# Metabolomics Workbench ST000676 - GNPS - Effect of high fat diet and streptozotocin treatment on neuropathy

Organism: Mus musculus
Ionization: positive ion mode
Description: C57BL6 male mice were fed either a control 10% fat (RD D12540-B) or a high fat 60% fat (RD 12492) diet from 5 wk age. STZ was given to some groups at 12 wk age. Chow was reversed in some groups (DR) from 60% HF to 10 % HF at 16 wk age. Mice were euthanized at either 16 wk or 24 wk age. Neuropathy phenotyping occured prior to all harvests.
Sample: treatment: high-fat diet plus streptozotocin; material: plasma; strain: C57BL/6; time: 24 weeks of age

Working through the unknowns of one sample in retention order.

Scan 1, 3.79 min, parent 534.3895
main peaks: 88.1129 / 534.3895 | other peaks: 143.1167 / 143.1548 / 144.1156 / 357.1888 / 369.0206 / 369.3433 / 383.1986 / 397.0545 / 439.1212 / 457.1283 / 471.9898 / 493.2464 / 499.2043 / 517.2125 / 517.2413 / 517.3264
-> Low-mass fragments fit 143.1548 C8H19N2+, 88.1129 C5H14N+.

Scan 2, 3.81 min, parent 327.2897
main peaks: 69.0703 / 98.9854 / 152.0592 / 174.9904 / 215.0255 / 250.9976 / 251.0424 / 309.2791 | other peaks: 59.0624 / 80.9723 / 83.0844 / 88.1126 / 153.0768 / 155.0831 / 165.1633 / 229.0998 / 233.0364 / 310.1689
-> Losses from the precursor: H2O to 309.2791. Low-mass fragments fit 165.1633 C12H21+, 88.1126 C5H14N+, 69.0703 C5H9+.

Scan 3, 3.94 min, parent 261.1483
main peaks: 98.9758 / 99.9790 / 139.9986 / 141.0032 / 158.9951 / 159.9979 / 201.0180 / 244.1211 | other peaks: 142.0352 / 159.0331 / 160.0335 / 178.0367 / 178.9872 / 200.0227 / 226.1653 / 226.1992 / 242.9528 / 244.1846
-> Losses from the precursor: NH3 to 244.1211.
